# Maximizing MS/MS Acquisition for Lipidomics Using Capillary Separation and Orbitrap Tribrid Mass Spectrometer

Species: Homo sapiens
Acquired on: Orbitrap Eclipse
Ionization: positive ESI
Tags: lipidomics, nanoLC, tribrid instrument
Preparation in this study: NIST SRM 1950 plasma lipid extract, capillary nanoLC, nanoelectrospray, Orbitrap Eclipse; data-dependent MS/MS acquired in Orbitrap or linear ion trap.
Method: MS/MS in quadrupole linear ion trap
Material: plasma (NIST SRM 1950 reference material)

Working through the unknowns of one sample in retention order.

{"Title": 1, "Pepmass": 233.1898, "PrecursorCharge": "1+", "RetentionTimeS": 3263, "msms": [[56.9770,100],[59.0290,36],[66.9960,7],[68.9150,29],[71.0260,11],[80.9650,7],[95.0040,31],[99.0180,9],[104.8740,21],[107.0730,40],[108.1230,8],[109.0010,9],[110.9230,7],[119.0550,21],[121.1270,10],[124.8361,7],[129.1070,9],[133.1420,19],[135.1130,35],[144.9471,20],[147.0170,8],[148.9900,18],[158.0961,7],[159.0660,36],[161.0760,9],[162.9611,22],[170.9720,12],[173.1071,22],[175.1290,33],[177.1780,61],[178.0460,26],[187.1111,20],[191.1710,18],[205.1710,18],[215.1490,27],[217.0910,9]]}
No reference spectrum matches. Formula: undetermined.

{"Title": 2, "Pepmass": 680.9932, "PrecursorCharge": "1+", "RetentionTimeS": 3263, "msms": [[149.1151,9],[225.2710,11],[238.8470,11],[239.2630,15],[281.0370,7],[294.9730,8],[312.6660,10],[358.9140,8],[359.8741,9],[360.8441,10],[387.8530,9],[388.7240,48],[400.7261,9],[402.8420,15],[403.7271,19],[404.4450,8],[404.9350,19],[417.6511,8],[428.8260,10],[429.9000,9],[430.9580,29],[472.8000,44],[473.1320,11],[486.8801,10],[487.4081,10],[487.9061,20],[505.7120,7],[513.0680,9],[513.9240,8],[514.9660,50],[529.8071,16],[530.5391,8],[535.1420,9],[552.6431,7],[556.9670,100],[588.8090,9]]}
Likely inorganic or metal-containing ion. (p = 0.65)

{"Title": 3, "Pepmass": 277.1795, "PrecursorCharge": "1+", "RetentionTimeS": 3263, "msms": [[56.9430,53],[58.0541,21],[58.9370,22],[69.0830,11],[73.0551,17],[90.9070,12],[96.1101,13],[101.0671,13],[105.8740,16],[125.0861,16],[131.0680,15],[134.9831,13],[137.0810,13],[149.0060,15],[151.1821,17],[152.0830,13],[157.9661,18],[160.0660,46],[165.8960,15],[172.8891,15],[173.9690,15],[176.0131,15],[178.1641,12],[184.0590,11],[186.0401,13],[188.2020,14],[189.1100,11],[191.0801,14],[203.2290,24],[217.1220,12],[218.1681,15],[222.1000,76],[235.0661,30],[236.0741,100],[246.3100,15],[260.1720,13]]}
Tentative composition C17H25O3+. This ion alone may not settle the call. Much of the strong signal is not assigned to this ion.

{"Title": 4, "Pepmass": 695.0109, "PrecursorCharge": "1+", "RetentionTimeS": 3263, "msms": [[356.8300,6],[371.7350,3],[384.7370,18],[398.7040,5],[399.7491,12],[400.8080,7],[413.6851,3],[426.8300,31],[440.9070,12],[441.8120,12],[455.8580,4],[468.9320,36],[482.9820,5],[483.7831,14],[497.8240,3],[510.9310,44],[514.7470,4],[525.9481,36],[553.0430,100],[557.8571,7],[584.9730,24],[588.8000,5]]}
Likely inorganic or metal-containing ion. (p = 0.65)

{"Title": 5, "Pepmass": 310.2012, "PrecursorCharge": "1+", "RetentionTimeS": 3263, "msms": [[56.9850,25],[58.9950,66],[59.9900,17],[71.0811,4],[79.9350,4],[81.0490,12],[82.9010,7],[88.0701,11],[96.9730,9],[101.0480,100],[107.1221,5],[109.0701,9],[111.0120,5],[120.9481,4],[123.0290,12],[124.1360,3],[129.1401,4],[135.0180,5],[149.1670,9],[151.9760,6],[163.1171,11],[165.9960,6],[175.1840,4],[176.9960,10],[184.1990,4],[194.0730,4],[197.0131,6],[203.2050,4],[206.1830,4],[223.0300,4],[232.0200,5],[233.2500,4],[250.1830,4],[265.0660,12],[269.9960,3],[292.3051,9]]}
Tentative composition C17H28NO4+. Much of the strong signal is not assigned to this ion.

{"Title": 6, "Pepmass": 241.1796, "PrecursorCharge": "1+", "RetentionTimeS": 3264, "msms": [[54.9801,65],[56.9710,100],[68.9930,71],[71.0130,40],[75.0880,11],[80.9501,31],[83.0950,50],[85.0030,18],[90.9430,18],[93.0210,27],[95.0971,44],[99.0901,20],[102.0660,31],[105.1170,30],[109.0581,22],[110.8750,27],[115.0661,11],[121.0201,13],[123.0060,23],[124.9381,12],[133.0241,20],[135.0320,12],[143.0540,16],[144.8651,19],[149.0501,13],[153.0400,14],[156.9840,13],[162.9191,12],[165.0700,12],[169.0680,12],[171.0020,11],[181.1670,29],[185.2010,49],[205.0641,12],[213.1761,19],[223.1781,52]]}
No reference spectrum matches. Formula: undetermined.

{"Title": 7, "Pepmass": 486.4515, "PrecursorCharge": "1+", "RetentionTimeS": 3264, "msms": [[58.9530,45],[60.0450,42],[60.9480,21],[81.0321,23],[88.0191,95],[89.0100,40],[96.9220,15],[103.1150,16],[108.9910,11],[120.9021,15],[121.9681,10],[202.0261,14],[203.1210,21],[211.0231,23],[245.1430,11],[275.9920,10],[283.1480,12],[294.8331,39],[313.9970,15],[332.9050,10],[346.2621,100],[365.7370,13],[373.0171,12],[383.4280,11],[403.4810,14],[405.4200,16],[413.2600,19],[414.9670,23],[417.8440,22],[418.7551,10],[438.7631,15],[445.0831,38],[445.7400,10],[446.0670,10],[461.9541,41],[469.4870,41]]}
Tentative composition C29H60NO4+. Much of the strong signal is not assigned to this ion.

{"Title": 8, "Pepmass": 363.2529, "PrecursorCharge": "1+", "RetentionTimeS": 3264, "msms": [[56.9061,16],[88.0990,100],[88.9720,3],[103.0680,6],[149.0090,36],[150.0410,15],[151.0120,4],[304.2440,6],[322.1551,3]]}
Tentative composition C22H35O4+. A better scan would help confirm this. Much of the strong signal is not assigned to this ion.
